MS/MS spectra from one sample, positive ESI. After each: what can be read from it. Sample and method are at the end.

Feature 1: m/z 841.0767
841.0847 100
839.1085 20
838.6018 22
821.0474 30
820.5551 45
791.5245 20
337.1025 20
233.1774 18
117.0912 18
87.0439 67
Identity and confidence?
Fragments with one fitting formula: 117.0912 C6H13O2+, 87.0439 C4H7O2+. No confident formula. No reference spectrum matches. Retention time: 551 s.

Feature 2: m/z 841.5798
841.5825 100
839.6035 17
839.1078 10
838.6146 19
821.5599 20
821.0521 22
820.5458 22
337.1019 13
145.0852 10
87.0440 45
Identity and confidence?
Fragments with one fitting formula: 87.0440 C4H7O2+. No confident formula. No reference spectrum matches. Retention time: 551 s.

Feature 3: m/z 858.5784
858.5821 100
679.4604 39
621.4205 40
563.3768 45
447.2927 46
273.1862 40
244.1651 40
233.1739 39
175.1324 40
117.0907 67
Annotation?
Fragments with one fitting formula: 117.0907 C6H13O2+. No confident formula. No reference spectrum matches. Retention time: 551 s.

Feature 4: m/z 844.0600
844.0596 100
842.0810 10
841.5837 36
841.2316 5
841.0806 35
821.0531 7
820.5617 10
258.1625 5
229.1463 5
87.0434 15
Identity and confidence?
Fragments with one fitting formula: 87.0434 C4H7O2+. No confident formula. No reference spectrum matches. Retention time: 553 s.

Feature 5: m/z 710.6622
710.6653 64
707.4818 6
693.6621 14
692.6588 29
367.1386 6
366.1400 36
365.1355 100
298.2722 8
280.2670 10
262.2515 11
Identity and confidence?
Best ion formula, uncertain: C44H88NO5+. This scan alone may not settle the call. Retention time: 554 s.

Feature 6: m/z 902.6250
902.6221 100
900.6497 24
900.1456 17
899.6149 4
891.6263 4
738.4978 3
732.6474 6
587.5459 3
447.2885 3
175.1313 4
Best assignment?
No confident formula. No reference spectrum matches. Retention time: 555 s.

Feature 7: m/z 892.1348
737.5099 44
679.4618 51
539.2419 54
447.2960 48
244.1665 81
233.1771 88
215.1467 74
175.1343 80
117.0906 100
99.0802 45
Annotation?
Fragments with one fitting formula: 117.0906 C6H13O2+, 99.0802 C6H11O+. No confident formula. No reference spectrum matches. Retention time: 556 s.

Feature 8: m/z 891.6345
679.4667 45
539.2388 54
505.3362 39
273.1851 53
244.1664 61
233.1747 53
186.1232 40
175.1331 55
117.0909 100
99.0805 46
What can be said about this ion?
Fragments with one fitting formula: 117.0909 C6H13O2+, 99.0805 C6H11O+. No confident formula. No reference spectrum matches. Retention time: 557 s.

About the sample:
Source: Homo sapiens
MS platform: maXis
Material: feces
Project: Danone fermentation study
MassIVE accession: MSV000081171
